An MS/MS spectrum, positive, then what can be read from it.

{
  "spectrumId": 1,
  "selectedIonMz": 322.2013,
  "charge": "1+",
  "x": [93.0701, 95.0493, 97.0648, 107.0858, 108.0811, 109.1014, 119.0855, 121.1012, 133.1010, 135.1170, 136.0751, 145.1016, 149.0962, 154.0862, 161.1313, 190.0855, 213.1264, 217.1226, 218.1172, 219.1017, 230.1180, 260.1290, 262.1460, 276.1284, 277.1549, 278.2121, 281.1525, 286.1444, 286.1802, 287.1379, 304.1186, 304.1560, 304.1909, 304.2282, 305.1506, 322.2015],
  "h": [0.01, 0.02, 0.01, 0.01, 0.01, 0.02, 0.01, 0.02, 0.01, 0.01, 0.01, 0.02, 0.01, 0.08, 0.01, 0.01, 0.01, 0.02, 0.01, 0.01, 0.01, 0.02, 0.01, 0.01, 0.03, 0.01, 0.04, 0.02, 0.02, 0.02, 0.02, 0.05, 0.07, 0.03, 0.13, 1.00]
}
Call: Neutral losses: H2O to 304.1909, 2 H2O to 286.1802, CO2 to 278.2121. Peaks explained: 304.1909 C18H26NO3+, 286.1802 C18H24NO2+, 260.1290 C15H18NO3+, 154.0862 C8H12NO2+. Ion formula C18H28NO4+; adduct and structure open. tR 248 s.
Candidates for C18H27NO4 [M+H]+, with the chance of each: CC12CCC3C(CCC(=O)C3(C)CCC(=O)O)C1CCC(=O)N2: 29% | O=C(O)CCCC1CCC(N2C(=O)C3CCCCC3C2=O)CC1: 8% | C=CCN1C(=O)C(C)C2CCC(C)C3CCC4(C)OOC32C1O4: 3% | not listed: 60%

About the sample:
Source given for the study: environmental samples
Mass spectrometer: Q Exactive
Material: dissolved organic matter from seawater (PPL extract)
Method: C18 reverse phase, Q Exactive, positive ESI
Extract: solid phase extraction (PPL), methanol
Dataset: Lab ETNP 2017 and 2018
